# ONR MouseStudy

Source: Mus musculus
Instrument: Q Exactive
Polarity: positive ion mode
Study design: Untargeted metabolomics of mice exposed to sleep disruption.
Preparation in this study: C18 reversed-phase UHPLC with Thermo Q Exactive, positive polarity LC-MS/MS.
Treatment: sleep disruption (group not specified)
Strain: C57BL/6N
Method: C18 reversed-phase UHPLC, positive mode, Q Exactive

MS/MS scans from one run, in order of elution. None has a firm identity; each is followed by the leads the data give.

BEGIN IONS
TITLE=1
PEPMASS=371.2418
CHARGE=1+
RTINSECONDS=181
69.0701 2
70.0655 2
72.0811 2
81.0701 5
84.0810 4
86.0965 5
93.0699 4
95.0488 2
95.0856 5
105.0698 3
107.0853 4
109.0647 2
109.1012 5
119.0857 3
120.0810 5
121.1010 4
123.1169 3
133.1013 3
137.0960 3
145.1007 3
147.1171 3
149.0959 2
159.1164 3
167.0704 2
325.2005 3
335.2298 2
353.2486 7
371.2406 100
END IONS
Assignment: Neutral losses: C2H6O to 325.2005. Fragments with one fitting formula: 159.1164 C12H15+, 147.1171 C11H15+, 145.1007 C11H13+, 123.1169 C9H15+, 120.0810 C8H10N+, 119.0857 C9H11+, 109.1012 C8H13+, 107.0853 C8H11+, 105.0698 C8H9+, 95.0856 C7H11+, 93.0699 C7H9+, 86.0965 C5H12N+, 84.0810 C5H10N+, 81.0701 C6H9+, 72.0811 C4H10N+, 70.0655 C4H8N+, 69.0701 C5H9+. Formula: undetermined. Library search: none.

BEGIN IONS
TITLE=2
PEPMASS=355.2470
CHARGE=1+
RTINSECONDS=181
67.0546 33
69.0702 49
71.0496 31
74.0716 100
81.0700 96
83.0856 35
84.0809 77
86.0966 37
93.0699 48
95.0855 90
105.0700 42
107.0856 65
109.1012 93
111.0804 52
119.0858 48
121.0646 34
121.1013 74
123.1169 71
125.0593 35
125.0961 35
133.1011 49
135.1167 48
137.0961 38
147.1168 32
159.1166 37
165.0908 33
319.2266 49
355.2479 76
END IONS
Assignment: Neutral losses: 2 H2O to 319.2266. Fragments with one fitting formula: 159.1166 C12H15+, 147.1168 C11H15+, 135.1167 C10H15+, 123.1169 C9H15+, 119.0858 C9H11+, 109.1012 C8H13+, 107.0856 C8H11+, 105.0700 C8H9+, 95.0855 C7H11+, 93.0699 C7H9+, 86.0966 C5H12N+, 84.0809 C5H10N+, 83.0856 C6H11+, 81.0700 C6H9+, 74.0716 C2H8N3+, 71.0496 C4H7O+, 69.0702 C5H9+, 67.0546 C5H7+. Formula: undetermined. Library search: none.

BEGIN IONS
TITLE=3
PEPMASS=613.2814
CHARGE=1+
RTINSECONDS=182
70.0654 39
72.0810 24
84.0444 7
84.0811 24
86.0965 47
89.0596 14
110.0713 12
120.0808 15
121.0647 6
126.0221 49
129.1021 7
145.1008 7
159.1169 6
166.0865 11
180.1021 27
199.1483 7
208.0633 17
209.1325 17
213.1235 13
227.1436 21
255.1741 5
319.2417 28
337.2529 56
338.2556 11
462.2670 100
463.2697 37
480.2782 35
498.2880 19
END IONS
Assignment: Tentatively 3-Sulfocholyltaurine, CC(CCC(=O)NCCS(=O)(=O)O)C1CCC2C3C(O)CC4CC(OS(=O)(=O)O)CCC4(C)C3CC(O)C12C or a related isomer (C26H45NO10S2, [M+NH4]+). Likely class: Steroids and steroid derivatives.
Peak formulas, by exact mass: 70.0654 = C4H8N+ | 72.0810 = C4H10N+ | 84.0444 = C4H6NO+ | 84.0811 = C5H10N+ | 86.0965 = C5H12N+ | 89.0596 = C4H9O2+ | 120.0808 = C8H10N+ | 121.0647 = C8H9O+ | 126.0221 = C2H8NO3S+ | 129.1021 = C6H13N2O+ | 145.1008 = C11H13+ | 159.1169 = C12H15+ | 166.0865 = C9H12NO2+ | 180.1021 = C10H14NO2+ | 199.1483 = C15H19+ | 208.0633 = C7H14NO4S+ | 213.1235 = C10H17N2O3+ | 227.1436 = C16H19O+ | 255.1741 = C18H23O+ | 480.2782 = C22H42NO10+
Possible structures for C26H45NO10S2 [M+NH4]+ (probability): 3-Sulfocholyltaurine, CC(CCC(=O)NCCS(=O)(=O)O)C1CCC2C3C(O)CC4CC(OS(=O)(=O)O)CCC4(C)C3CC(O)C12C, p=39% | CC(CCC(=O)NCCS(=O)(=O)O)C1CCC2C3C(OS(=O)(=O)O)CC4CC(O)CCC4(C)C3CC(O)C12C, p=4% | not listed, p=57%

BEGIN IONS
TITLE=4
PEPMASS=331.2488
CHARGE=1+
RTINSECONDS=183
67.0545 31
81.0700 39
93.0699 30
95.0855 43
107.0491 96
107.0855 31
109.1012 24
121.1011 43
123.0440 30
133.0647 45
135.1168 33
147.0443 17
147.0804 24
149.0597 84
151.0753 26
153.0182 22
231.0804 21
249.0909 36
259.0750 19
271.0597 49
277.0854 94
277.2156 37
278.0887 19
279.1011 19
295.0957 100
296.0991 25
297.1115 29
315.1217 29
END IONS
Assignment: Ion formula probably C18H35O5+.
Peak formulas, by exact mass: 67.0545 = C5H7+ | 81.0700 = C6H9+ | 93.0699 = C7H9+ | 95.0855 = C7H11+ | 107.0491 = C7H7O+ | 107.0855 = C8H11+ | 109.1012 = C8H13+ | 123.0440 = C7H7O2+ | 133.0647 = C9H9O+ | 135.1168 = C10H15+ | 147.0804 = C10H11O+ | 149.0597 = C9H9O2+ | 151.0753 = C9H11O2+ | 277.2156 = C18H29O2+ loss of 3 H2O

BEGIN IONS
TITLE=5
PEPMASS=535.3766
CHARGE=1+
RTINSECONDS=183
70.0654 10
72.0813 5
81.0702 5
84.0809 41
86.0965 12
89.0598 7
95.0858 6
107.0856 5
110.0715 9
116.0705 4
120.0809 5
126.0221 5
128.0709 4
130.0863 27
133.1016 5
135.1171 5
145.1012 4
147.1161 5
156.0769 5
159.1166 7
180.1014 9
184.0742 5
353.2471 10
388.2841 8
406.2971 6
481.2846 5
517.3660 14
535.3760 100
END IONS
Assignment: Neutral losses: H2O to 517.3660. Fragments with one fitting formula: 159.1166 C12H15+, 147.1161 C11H15+, 145.1012 C11H13+, 135.1171 C10H15+, 128.0709 C6H10NO2+, 120.0809 C8H10N+, 116.0705 C5H10NO2+, 107.0856 C8H11+, 95.0858 C7H11+, 89.0598 C4H9O2+, 86.0965 C5H12N+, 84.0809 C5H10N+, 81.0702 C6H9+, 72.0813 C4H10N+, 70.0654 C4H8N+. Formula: undetermined. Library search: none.

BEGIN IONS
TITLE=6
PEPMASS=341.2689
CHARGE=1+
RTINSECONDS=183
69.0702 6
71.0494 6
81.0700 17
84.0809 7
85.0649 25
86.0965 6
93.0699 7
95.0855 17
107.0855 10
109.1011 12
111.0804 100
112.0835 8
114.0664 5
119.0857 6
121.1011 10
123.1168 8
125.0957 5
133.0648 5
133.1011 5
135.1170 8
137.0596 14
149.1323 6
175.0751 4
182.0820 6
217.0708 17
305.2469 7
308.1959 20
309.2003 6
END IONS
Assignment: C20H37O4+; most likely C20H36O4 as [M+H]+. No structure assigned.
Peak formulas, by exact mass: 69.0702 = C5H9+ | 71.0494 = C4H7O+ | 81.0700 = C6H9+ | 85.0649 = C5H9O+ | 93.0699 = C7H9+ | 95.0855 = C7H11+ | 107.0855 = C8H11+ | 109.1011 = C8H13+ | 111.0804 = C7H11O+ | 119.0857 = C9H11+ | 123.1168 = C9H15+ | 125.0957 = C8H13O+ | 133.0648 = C9H9O+ | 135.1170 = C10H15+ | 137.0596 = C8H9O2+ | 149.1323 = C11H17+ | 305.2469 = C20H33O2+ loss of 2 H2O

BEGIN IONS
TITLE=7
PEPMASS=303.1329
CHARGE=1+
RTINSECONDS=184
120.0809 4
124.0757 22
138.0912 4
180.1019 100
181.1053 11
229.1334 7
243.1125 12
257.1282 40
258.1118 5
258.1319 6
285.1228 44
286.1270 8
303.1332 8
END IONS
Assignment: C16H19N2O4+; most likely C16H18N2O4 as [M+H]+. No structure assigned.
Peak formulas, by exact mass: 124.0757 = C7H10NO+ | 180.1019 = C10H14NO2+ | 229.1334 = C14H17N2O+ loss of C2H2O3 | 243.1125 = C14H15N2O2+ loss of C2H4O2 | 257.1282 = C15H17N2O2+ loss of CH2O2 | 258.1118 = C15H16NO3+ loss of CH3NO | 285.1228 = C16H17N2O3+ loss of H2O | 303.1332 = C16H19N2O4+ (precursor)
Possible structures for C16H18N2O4 [M+H]+ (probability): C=CC1=C(C)C(=CC2=C(C)C(CCC(=O)O)C(=O)N2)NC1=O, p=17% | not listed, p=83%

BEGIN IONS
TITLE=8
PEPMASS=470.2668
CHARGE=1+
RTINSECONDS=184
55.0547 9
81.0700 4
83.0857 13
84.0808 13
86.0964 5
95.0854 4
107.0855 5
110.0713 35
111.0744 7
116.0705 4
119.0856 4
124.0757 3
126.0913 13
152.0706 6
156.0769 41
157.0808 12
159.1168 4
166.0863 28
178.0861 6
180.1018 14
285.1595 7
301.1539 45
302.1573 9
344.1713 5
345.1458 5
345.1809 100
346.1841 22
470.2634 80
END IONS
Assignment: Fragments with one fitting formula: 86.0964 C5H12N+, 84.0808 C5H10N+, 83.0857 C6H11+, 55.0547 C4H7+. Formula: undetermined. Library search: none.

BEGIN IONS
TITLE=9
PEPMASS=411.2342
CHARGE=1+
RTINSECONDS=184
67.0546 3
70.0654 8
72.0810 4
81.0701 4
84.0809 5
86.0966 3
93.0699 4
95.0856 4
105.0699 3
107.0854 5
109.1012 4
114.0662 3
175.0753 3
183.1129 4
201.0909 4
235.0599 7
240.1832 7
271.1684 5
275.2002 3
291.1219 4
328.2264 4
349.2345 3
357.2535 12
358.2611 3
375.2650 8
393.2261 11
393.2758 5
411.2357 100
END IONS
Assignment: Fragments with one fitting formula: 109.1012 C8H13+, 107.0854 C8H11+, 105.0699 C8H9+, 95.0856 C7H11+, 93.0699 C7H9+, 86.0966 C5H12N+, 84.0809 C5H10N+, 81.0701 C6H9+, 72.0810 C4H10N+, 70.0654 C4H8N+, 67.0546 C5H7+. Formula: undetermined. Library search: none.

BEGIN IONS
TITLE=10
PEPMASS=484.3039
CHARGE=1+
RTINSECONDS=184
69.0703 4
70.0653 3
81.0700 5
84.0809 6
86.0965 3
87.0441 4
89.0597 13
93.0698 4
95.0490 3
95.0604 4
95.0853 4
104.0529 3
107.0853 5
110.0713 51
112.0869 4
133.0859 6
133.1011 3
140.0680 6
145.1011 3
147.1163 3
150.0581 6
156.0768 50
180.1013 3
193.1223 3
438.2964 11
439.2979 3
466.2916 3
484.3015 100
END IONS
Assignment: C24H42N3O7+; most likely C24H41N3O7 as [M+H]+. No structure assigned. Likely class: Carboxylic acids and derivatives. A better scan would help confirm this.
Peak formulas, by exact mass: 69.0703 = C5H9+ | 70.0653 = C4H8N+ | 81.0700 = C6H9+ | 84.0809 = C5H10N+ | 86.0965 = C5H12N+ | 87.0441 = C4H7O2+ | 93.0698 = C7H9+ | 95.0490 = C6H7O+ | 95.0604 = C5H7N2+ | 95.0853 = C7H11+ | 107.0853 = C8H11+ | 110.0713 = C5H8N3+ | 112.0869 = C5H10N3+ | 145.1011 = C11H13+ | 147.1163 = C11H15+ | 156.0768 = C6H10N3O2+ | 180.1013 = C10H14NO2+ | 193.1223 = C12H17O2+ | 438.2964 = C23H40N3O5+ loss of CH2O2 | 466.2916 = C24H40N3O6+ loss of H2O | 484.3015 = C24H42N3O7+ (precursor)

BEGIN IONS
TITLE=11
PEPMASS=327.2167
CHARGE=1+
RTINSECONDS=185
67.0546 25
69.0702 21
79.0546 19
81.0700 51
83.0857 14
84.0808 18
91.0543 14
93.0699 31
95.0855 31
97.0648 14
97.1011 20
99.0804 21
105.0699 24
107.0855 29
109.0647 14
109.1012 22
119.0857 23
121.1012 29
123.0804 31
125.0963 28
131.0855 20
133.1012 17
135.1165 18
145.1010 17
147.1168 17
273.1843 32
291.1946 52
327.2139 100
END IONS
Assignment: Neutral losses: 2 H2O to 291.1946, 3 H2O to 273.1843. Fragments with one fitting formula: 147.1168 C11H15+, 135.1165 C10H15+, 119.0857 C9H11+, 109.1012 C8H13+, 107.0855 C8H11+, 105.0699 C8H9+, 97.1011 C7H13+, 95.0855 C7H11+, 93.0699 C7H9+, 91.0543 C7H7+, 84.0808 C5H10N+, 83.0857 C6H11+, 81.0700 C6H9+, 79.0546 C6H7+, 69.0702 C5H9+, 67.0546 C5H7+. Formula: undetermined. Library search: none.

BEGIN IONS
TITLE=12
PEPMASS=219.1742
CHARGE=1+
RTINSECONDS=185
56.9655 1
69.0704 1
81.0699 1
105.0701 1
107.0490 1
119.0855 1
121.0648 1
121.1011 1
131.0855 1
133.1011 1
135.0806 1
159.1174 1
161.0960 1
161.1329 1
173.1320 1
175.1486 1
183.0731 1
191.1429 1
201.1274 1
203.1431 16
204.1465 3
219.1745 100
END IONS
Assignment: Ion formula probably C15H23O+.
Peak formulas, by exact mass: 81.0699 = C6H9+ | 107.0490 = C7H7O+ | 119.0855 = C9H11+ | 135.0806 = C9H11O+ loss of C6H12 | 159.1174 = C12H15+ loss of C3H8O | 161.1329 = C12H17+ loss of C3H6O | 191.1429 = C13H19O+ loss of C2H4 | 203.1431 = C14H19O+ loss of CH4 | 219.1745 = C15H23O+ (precursor)
Possible structures for C15H22O [M+H]+ (probability): 3,5-Di-tert-butylbenzaldehyde, CC(C)(C)c1cc(C=O)cc(C(C)(C)C)c1, p=38% | not listed, p=62%

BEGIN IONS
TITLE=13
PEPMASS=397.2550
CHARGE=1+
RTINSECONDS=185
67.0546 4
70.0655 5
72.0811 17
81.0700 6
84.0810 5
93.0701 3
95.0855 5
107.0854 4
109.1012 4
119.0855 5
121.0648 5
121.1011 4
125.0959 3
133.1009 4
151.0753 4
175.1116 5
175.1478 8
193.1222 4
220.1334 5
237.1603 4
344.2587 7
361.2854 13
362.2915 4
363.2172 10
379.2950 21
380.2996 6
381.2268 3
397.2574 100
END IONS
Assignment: Fragments with one fitting formula: 119.0855 C9H11+, 109.1012 C8H13+, 107.0854 C8H11+, 95.0855 C7H11+, 93.0701 C7H9+, 84.0810 C5H10N+, 81.0700 C6H9+, 72.0811 C4H10N+, 70.0655 C4H8N+, 67.0546 C5H7+. Formula: undetermined. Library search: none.

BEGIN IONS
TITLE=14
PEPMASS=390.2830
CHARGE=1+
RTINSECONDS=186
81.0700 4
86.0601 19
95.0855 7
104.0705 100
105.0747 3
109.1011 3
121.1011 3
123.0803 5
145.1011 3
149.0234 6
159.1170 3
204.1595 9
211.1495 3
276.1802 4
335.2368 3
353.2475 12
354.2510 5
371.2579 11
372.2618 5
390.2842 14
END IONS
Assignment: Ion formula probably C20H40NO6+. A better scan would help confirm this.
Peak formulas, by exact mass: 81.0700 = C6H9+ | 95.0855 = C7H11+ | 123.0803 = C8H11O+ | 149.0234 = C8H5O3+ | 204.1595 = C10H22NO3+ | 390.2842 = C20H40NO6+ (precursor)

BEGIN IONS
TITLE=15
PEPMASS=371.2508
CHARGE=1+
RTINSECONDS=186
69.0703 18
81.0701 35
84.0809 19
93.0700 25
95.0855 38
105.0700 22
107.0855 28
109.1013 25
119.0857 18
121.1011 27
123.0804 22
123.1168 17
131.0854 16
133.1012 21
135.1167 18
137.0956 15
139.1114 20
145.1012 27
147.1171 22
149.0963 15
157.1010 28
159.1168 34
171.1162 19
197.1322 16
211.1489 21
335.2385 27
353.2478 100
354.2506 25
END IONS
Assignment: Fragments with one fitting formula: 171.1162 C13H15+, 159.1168 C12H15+, 157.1010 C12H13+, 147.1171 C11H15+, 145.1012 C11H13+, 135.1167 C10H15+, 131.0854 C10H11+, 123.1168 C9H15+, 119.0857 C9H11+, 109.1013 C8H13+, 107.0855 C8H11+, 105.0700 C8H9+, 95.0855 C7H11+, 93.0700 C7H9+, 84.0809 C5H10N+, 81.0701 C6H9+, 69.0703 C5H9+. Formula: undetermined. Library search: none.

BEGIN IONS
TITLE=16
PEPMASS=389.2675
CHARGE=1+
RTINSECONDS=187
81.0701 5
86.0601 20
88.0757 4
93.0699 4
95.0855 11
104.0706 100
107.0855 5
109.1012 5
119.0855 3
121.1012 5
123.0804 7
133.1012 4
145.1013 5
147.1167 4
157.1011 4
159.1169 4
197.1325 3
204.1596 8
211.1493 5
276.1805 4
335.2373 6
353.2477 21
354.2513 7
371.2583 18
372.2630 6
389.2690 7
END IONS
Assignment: Ion formula probably C24H37O4+. A better scan would help confirm this. Much of the strong signal is not assigned to this ion.

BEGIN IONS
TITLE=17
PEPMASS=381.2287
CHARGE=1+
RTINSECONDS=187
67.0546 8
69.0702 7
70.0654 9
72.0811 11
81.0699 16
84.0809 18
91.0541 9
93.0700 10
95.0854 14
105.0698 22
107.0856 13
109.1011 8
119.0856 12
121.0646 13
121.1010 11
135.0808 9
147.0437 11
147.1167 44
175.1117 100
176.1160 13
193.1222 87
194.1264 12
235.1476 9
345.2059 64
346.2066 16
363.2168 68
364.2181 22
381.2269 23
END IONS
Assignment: Tentative formulas, best first: C22H29N4O2+ (84% of fragment height). If right, neutral C22H28N4O2, [M+H]+. Under C22H29N4O2+: fragment formulas: 363.2168 C22H27N4O+, 345.2059 C22H25N4+, 235.1476 C18H19+, 193.1222 C12H17O2+, 175.1117 C12H15O+, 147.1167 C11H15+, 147.0437 C9H7O2+, 135.0808 C9H11O+, 121.0646 C8H9O+, 119.0856 C9H11+, 109.1011 C8H13+, 107.0856 C8H11+, 105.0698 C8H9+, 95.0854 C7H11+, 93.0700 C7H9+, 91.0541 C7H7+, 84.0809 C5H10N+, 81.0699 C6H9+, 72.0811 C4H10N+, 70.0654 C4H8N+, 69.0702 C5H9+, 67.0546 C5H7+. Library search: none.

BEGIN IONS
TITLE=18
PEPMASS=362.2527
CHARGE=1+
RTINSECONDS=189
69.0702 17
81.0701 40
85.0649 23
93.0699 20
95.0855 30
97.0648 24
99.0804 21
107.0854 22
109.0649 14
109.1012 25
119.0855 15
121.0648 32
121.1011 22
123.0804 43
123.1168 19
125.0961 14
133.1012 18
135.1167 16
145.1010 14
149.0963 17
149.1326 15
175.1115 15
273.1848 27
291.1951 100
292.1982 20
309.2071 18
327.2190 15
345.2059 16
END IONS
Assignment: Tentatively delta14-9-PhytoF, CCC(O)C=CC(O)C1CC(O)C(CCCCCCCC(=O)O)O1 or a related isomer (C18H32O6, [M+NH4]+).
Peak formulas, by exact mass: 69.0702 = C5H9+ | 81.0701 = C6H9+ | 85.0649 = C5H9O+ | 93.0699 = C7H9+ | 95.0855 = C7H11+ | 97.0648 = C6H9O+ | 99.0804 = C6H11O+ | 107.0854 = C8H11+ | 109.0649 = C7H9O+ | 109.1012 = C8H13+ | 119.0855 = C9H11+ | 121.0648 = C8H9O+ | 123.0804 = C8H11O+ | 123.1168 = C9H15+ | 125.0961 = C8H13O+ | 135.1167 = C10H15+ | 145.1010 = C11H13+ | 149.0963 = C10H13O+ | 149.1326 = C11H17+ | 175.1115 = C12H15O+ | 273.1848 = C18H25O2+ loss of H11NO4 | 291.1951 = C18H27O3+ loss of H9NO3 | 309.2071 = C18H29O4+ loss of 2 H2O + NH3
Possible structures for C18H32O6 [M+NH4]+ (probability): delta14-10-PhytoF, CCC(O)C=CC1OC(C(O)CCCCCCCC(=O)O)CC1O, p=12% | delta14-9-PhytoF, CCC(O)C=CC(O)C1CC(O)C(CCCCCCCC(=O)O)O1, p=6% | FA 18:2+4O, CCC(O)C1CC(O)C(C=CC(O)CCCCCCCC(=O)O)O1, p=6% | delta10-13-PhytoF, CCC1OC(C(O)C=CC(O)CCCCCCCC(=O)O)CC1O, p=5% | not listed, p=71%

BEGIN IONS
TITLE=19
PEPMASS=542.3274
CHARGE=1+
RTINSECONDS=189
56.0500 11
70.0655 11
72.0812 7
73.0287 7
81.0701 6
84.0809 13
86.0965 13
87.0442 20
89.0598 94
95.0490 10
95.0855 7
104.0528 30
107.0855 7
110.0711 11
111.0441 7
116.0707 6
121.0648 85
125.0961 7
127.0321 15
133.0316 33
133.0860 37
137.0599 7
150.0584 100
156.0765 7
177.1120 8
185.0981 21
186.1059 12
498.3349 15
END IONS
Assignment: Fragments with one fitting formula: 156.0765 C6H10N3O2+, 116.0707 C5H10NO2+, 110.0711 C5H8N3+, 107.0855 C8H11+, 95.0855 C7H11+, 89.0598 C4H9O2+, 87.0442 C4H7O2+, 86.0965 C5H12N+, 84.0809 C5H10N+, 81.0701 C6H9+, 73.0287 C3H5O2+, 72.0812 C4H10N+, 70.0655 C4H8N+, 56.0500 C3H6N+. Formula: undetermined. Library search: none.
